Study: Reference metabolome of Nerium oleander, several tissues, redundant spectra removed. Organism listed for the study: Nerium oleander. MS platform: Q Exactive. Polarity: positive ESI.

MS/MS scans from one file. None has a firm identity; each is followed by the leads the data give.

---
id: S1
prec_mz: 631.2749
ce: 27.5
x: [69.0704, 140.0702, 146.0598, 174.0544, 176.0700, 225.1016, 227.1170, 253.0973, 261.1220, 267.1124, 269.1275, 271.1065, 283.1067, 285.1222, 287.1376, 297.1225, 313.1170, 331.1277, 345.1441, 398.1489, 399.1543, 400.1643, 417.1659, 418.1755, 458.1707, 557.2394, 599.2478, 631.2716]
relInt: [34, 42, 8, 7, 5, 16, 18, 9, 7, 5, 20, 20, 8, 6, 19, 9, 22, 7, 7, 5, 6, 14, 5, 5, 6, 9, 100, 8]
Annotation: Tentatively C=CC1=C(C)C(=Cc2[nH]c(C3c4[nH]c(CC5NC(=O)C(C)=C5CCO)c(C)c4C(=O)C3C(=O)OC)c(CCC(=O)O)c2C)NC1=O or a related isomer (C34H38N4O8, [M+H]+). Confidence 0.51.
Peak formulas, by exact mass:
- 631.2716 C34H39N4O8+ (precursor)
- 599.2478 C33H35N4O7+ (CH4O lost)
- 557.2394 C31H33N4O6+ (C3H6O2 lost)
- 458.1707 C26H24N3O5+
- 418.1755 C24H24N3O4+
- 417.1659 C21H25N2O7+
- 400.1643 C24H22N3O3+
- 399.1543 C21H23N2O6+
- 398.1489 C24H20N3O3+
- 345.1441 C18H21N2O5+
- 331.1277 C17H19N2O5+
- 313.1170 C17H17N2O4+
- 297.1225 C17H17N2O3+
- 285.1222 C16H17N2O3+
- 283.1067 C16H15N2O3+
- 271.1065 C15H15N2O3+
- 269.1275 C16H17N2O2+
- 267.1124 C16H15N2O2+
- 253.0973 C15H13N2O2+
- 227.1170 C14H15N2O+
- 225.1016 C14H13N2O+
- 176.0700 C10H10NO2+
- 174.0544 C10H8NO2+
- 146.0598 C9H8NO+
- 140.0702 C7H10NO2+
- 69.0704 C5H9+
Ranked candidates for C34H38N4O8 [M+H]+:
- 38% C=CC1=C(C)C(=Cc2[nH]c(C3c4[nH]c(CC5NC(=O)C(C)=C5CCO)c(C)c4C(=O)C3C(=O)OC)c(CCC(=O)O)c2C)NC1=O
- 6% C=CC1=C(C)C(c2[nH]c(C3c4[nH]c(Cc5[nH]c(C=O)c(C)c5CCO)c(C)c4C(=O)C3C(=O)OC)c(CCC(=O)O)c2C)NC1=O
- 56% not listed

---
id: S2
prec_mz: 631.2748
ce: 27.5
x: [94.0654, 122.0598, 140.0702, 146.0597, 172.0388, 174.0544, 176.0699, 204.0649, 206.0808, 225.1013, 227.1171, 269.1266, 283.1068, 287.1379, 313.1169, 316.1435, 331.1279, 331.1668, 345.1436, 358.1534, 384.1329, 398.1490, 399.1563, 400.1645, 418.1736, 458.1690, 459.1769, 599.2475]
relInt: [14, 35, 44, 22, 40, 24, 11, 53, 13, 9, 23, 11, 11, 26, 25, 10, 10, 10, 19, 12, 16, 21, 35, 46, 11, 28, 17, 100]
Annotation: Tentatively C=CC1=C(C)C(=Cc2[nH]c(C3c4[nH]c(CC5NC(=O)C(C)=C5CCO)c(C)c4C(=O)C3C(=O)OC)c(CCC(=O)O)c2C)NC1=O or a related isomer (C34H38N4O8, [M+H]+). Likely class: Tetrapyrroles and derivatives. Confidence 0.51.
Peak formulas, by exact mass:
- 599.2475 C33H35N4O7+ (CH4O lost)
- 459.1769 C23H27N2O8+
- 458.1690 C26H24N3O5+
- 418.1736 C21H26N2O7+•
- 400.1645 C24H22N3O3+
- 399.1563 C24H21N3O3+•
- 398.1490 C24H20N3O3+
- 384.1329 C23H18N3O3+
- 358.1534 C22H20N3O2+
- 345.1436 C18H21N2O5+
- 331.1279 C17H19N2O5+
- 316.1435 C20H18N3O+
- 313.1169 C17H17N2O4+
- 287.1379 C16H19N2O3+
- 283.1068 C16H15N2O3+
- 227.1171 C14H15N2O+
- 225.1013 C14H13N2O+
- 206.0808 C11H12NO3+
- 204.0649 C11H10NO3+
- 176.0699 C10H10NO2+
- 174.0544 C10H8NO2+
- 172.0388 C10H6NO2+
- 146.0597 C9H8NO+
- 140.0702 C7H10NO2+
- 122.0598 C7H8NO+
- 94.0654 C6H8N+
Ranked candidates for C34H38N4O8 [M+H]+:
- 38% C=CC1=C(C)C(=Cc2[nH]c(C3c4[nH]c(CC5NC(=O)C(C)=C5CCO)c(C)c4C(=O)C3C(=O)OC)c(CCC(=O)O)c2C)NC1=O
- 6% C=CC1=C(C)C(c2[nH]c(C3c4[nH]c(Cc5[nH]c(C=O)c(C)c5CCO)c(C)c4C(=O)C3C(=O)OC)c(CCC(=O)O)c2C)NC1=O
- 56% not listed

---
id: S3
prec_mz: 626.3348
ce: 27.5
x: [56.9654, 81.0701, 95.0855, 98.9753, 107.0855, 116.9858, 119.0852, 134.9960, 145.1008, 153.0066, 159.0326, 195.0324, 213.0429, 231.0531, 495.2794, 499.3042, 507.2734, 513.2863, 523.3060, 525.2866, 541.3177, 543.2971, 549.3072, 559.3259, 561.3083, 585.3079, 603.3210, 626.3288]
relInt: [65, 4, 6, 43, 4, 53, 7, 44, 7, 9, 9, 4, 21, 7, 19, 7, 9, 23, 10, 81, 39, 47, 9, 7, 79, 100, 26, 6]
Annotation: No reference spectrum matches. No formula scored well. Low-mass fragments fit 145.1008 C11H13+, 119.0852 C9H11+, 95.0855 C7H11+.
